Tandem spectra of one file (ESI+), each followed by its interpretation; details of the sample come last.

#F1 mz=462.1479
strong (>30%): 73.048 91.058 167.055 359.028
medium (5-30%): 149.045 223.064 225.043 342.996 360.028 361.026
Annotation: Reads as siloxane background ion. (p = 0.95). tR 166 s.

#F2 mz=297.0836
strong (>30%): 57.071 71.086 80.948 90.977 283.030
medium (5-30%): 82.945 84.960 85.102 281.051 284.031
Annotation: Fragments with one fitting formula: 85.102 C6H13+, 71.086 C5H11+, 57.071 C4H9+. tR 160 s.

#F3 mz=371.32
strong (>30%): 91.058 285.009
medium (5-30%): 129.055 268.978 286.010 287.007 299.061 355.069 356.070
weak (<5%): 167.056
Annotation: Reads as siloxane background ion. (p = 0.95). tR 167 s.

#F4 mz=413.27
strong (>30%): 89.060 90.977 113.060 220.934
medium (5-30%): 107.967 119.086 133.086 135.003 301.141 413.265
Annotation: Fragments with one fitting formula: 119.086 C9H11+, 113.060 C6H9O2+, 89.060 C4H9O2+. Often a marker: 89.060 (polyethylene glycol unit); isomers are possible. tR 159 s.

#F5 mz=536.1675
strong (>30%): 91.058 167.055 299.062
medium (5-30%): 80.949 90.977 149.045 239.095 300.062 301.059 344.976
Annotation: Reads as siloxane background ion. (p = 0.95). tR 154 s.

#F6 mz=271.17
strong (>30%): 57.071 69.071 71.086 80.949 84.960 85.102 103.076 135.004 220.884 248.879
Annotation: Fragments with one fitting formula: 85.102 C6H13+, 71.086 C5H11+, 69.071 C5H9+. tR 162 s.

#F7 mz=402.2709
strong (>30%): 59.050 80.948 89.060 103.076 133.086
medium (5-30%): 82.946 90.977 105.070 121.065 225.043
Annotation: Fragments with one fitting formula: 121.065 C8H9O+, 105.070 C8H9+, 103.076 C5H11O2+, 89.060 C4H9O2+, 59.050 C3H7O+. Often a marker: 89.060 (polyethylene glycol unit); isomers are possible. tR 163 s.

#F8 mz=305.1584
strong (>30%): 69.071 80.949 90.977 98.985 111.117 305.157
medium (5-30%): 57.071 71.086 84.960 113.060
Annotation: Fragments with one fitting formula: 113.060 C6H9O2+, 111.117 C8H15+, 71.086 C5H11+, 69.071 C5H9+. tR 164 s.

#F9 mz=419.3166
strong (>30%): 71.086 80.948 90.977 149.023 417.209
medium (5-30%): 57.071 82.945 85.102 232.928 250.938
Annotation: Fragments with one fitting formula: 85.102 C6H13+, 71.086 C5H11+. tR 154 s.

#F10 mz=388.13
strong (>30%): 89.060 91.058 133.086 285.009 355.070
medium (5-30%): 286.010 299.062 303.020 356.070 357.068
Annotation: Fragments with one fitting formula: 89.060 C4H9O2+. Often a marker: 89.060 (polyethylene glycol unit); isomers are possible. tR 161 s.

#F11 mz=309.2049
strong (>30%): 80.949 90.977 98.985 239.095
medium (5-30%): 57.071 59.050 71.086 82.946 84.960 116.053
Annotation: Fragments with one fitting formula: 71.086 C5H11+, 59.050 C3H7O+. tR 160 s.

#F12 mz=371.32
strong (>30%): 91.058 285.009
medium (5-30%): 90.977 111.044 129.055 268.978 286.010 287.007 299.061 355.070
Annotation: Reads as siloxane background ion. (p = 0.95). tR 155 s.

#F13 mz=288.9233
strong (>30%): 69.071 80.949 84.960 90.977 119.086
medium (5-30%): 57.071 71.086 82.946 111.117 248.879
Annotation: Fragments with one fitting formula: 71.086 C5H11+, 69.071 C5H9+. tR 163 s.

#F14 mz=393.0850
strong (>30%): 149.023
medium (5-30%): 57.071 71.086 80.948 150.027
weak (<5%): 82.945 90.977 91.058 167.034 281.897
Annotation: Fragments with one fitting formula: 71.086 C5H11+. tR 165 s.

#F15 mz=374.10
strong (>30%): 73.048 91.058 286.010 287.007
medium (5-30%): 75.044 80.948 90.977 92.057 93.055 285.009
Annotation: Reads as metal adduct ion. (p = 0.53). tR 162 s.

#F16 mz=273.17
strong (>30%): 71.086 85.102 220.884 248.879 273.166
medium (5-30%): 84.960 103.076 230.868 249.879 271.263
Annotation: Fragments with one fitting formula: 103.076 C5H11O2+, 85.102 C6H13+, 71.086 C5H11+. tR 167 s.

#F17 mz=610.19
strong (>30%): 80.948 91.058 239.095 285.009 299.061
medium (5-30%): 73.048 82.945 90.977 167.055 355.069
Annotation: Reads as siloxane background ion. (p = 0.95). tR 158 s.

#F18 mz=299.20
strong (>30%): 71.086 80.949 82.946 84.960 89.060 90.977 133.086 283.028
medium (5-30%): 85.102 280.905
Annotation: Fragments with one fitting formula: 89.060 C4H9O2+, 85.102 C6H13+, 71.086 C5H11+. Often a marker: 89.060 (polyethylene glycol unit); isomers are possible. tR 158 s.

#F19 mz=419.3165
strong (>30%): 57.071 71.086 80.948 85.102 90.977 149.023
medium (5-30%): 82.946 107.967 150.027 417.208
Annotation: Fragments with one fitting formula: 85.102 C6H13+, 71.086 C5H11+. tR 166 s.

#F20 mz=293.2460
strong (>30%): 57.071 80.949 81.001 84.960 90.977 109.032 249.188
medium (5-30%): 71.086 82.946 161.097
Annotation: Fragments with one fitting formula: 71.086 C5H11+. tR 162 s.

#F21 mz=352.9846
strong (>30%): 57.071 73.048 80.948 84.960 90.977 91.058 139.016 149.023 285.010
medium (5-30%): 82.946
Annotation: Fragments with one fitting formula: 57.071 C4H9+. tR 165 s.

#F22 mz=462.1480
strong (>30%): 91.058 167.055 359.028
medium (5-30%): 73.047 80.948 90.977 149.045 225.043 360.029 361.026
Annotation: Reads as siloxane background ion. (p = 0.95). tR 154 s.

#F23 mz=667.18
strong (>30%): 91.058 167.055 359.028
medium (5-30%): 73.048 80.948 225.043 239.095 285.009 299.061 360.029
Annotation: Reads as siloxane background ion. (p = 0.95). tR 160 s.

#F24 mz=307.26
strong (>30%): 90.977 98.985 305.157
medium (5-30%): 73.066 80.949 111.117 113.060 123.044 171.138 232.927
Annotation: Fragments with one fitting formula: 111.117 C8H15+, 73.066 C4H9O+. tR 156 s.

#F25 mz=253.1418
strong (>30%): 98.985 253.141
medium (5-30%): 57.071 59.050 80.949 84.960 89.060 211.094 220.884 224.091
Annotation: Fragments with one fitting formula: 89.060 C4H9O2+. Often a marker: 89.060 (polyethylene glycol unit); isomers are possible. tR 163 s.

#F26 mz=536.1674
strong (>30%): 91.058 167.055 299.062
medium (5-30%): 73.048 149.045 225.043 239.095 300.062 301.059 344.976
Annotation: Reads as siloxane background ion. (p = 0.95). tR 166 s.

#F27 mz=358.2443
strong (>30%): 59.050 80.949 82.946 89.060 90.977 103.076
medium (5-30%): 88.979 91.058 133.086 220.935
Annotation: Fragments with one fitting formula: 103.076 C5H11O2+, 89.060 C4H9O2+. Often a marker: 89.060 (polyethylene glycol unit); isomers are possible. tR 162 s.

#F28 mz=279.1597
strong (>30%): 149.023
medium (5-30%): 57.071 81.001 84.960 109.032 150.027
weak (<5%): 80.948 98.976 113.060 230.868
Annotation: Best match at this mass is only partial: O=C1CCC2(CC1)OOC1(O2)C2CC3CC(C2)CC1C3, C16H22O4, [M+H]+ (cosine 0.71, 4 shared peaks). tR 154 s.

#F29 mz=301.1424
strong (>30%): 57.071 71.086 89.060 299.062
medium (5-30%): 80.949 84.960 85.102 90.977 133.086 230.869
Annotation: Fragments with one fitting formula: 89.060 C4H9O2+, 85.102 C6H13+, 71.086 C5H11+. Often a marker: 89.060 (polyethylene glycol unit); isomers are possible. tR 165 s.

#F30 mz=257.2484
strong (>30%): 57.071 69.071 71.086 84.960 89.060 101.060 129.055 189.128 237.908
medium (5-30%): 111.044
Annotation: Fragments with one fitting formula: 101.060 C5H9O2+, 89.060 C4H9O2+, 71.086 C5H11+, 69.071 C5H9+. Often a marker: 89.060 (polyethylene glycol unit); isomers are possible. tR 160 s.

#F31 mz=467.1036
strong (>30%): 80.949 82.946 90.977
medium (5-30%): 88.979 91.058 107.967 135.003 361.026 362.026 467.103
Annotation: Not annotated. tR 162 s.

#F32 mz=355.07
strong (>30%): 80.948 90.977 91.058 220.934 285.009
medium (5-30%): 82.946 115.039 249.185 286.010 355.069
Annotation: Fragments with one fitting formula: 115.039 C5H7O3+. tR 158 s.

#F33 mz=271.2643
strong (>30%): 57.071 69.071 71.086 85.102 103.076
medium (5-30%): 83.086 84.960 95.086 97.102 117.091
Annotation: Fragments with one fitting formula: 117.091 C6H13O2+, 103.076 C5H11O2+, 97.102 C7H13+, 85.102 C6H13+, 83.086 C6H11+, 71.086 C5H11+, 69.071 C5H9+. tR 158 s.

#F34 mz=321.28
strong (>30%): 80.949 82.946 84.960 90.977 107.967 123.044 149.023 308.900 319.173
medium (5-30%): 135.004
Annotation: Fragments with one fitting formula: 123.044 C7H7O2+. tR 164 s.

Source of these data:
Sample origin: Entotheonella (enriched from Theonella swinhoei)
Acquired on: Q Exactive
Preparation in this study: Whole sponge extracts and extracts of Entotheonella-enriched cell fractions from differential centrifugation; UPLC-MS/MS or nanoLC-MS/MS on a Q Exactive.
Data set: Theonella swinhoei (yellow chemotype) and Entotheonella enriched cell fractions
